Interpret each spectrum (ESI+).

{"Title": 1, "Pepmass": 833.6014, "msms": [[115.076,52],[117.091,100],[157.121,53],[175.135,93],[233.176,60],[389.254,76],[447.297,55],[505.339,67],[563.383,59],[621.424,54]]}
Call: By mass alone: 117.091 C6H13O2+, 115.076 C6H11O2+. Formula: undetermined. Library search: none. It comes off at 10.1 min.

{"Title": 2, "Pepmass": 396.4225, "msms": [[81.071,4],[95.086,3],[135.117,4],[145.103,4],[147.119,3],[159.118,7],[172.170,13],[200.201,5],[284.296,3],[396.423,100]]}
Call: By mass alone: 135.117 C10H15+, 95.086 C7H11+. Formula: undetermined. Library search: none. It comes off at 10.3 min.

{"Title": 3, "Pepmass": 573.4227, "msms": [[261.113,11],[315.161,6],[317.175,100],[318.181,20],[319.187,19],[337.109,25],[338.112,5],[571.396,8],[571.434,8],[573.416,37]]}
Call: Ranked ion formulas (unconfirmed): C34H57N2O5+ 0.11. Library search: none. It comes off at 9.7 min.

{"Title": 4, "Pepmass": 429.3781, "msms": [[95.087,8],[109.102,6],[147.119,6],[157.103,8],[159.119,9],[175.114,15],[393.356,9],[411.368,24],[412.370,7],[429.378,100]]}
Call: Mass differences fit H2O to 411.368, 2 H2O to 393.356. Formula: undetermined. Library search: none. It comes off at 9.4 min.

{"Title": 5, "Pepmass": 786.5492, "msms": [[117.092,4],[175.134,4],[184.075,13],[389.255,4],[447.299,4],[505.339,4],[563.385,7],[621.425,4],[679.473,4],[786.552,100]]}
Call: Formula: undetermined. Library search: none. It comes off at 9.6 min.

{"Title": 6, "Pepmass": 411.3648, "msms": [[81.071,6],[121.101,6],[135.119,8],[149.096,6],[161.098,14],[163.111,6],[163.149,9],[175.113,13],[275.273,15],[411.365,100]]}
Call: By mass alone: 163.111 C11H15O+, 149.096 C10H13O+, 121.101 C9H13+. Formula: undetermined. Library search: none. It comes off at 10.5 min.

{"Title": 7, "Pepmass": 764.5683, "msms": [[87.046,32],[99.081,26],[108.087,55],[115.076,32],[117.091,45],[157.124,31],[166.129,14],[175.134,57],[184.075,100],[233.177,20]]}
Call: By mass alone: 117.091 C6H13O2+. Formula: undetermined. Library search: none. It comes off at 9.6 min.

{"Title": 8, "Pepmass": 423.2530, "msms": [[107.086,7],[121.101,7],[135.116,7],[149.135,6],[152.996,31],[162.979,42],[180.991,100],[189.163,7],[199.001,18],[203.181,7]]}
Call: By mass alone: 135.116 C10H15+, 121.101 C9H13+. Formula: undetermined. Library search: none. It comes off at 10.2 min.

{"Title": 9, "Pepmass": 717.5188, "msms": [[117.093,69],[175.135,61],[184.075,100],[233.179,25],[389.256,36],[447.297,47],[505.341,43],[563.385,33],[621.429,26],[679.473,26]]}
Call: Best ion formula, uncertain: C39H75NO8P+. The selected precursor is its M+1 isotope peak. It comes off at 9.2 min.

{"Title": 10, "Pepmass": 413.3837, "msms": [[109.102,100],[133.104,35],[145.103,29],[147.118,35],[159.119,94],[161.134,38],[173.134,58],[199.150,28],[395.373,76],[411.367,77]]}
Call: Mass differences fit H2O to 395.373. Formula: undetermined. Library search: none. It comes off at 9.3 min.

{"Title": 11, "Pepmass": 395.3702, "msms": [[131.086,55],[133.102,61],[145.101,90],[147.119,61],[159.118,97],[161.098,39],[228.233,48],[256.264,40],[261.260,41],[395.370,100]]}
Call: By mass alone: 145.101 C11H13+. Formula: undetermined. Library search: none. It comes off at 10.3 min.

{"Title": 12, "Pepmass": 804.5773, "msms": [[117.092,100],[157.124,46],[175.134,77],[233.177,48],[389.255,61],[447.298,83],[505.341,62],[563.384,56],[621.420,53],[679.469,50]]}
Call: Formula: undetermined. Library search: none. It comes off at 9.8 min.

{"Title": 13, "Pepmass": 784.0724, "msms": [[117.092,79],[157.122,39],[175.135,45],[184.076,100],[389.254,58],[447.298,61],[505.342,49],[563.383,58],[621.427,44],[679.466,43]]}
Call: By mass alone: 157.122 C9H17O2+. Formula: undetermined. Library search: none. It comes off at 9.6 min.

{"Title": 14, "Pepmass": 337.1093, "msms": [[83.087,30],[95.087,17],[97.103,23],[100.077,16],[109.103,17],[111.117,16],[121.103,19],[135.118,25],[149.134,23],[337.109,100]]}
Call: Formula: undetermined. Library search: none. It comes off at 9.2 min.

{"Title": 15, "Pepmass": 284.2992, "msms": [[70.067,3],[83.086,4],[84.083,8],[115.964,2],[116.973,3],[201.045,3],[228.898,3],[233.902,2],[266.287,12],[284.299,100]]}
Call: Reads as inorganic or metal-containing ion. This scan alone may not settle the call. Estimated probability 0.65. It comes off at 9.3 min.

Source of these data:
Organism: Homo sapiens
Acquired on: maXis
Preparation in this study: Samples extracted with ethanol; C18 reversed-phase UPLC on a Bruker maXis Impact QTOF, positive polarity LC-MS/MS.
Clinical group: healthy late preterm infant
Material: feces
Method: C18 RP-UPLC maXis Impact positive mode
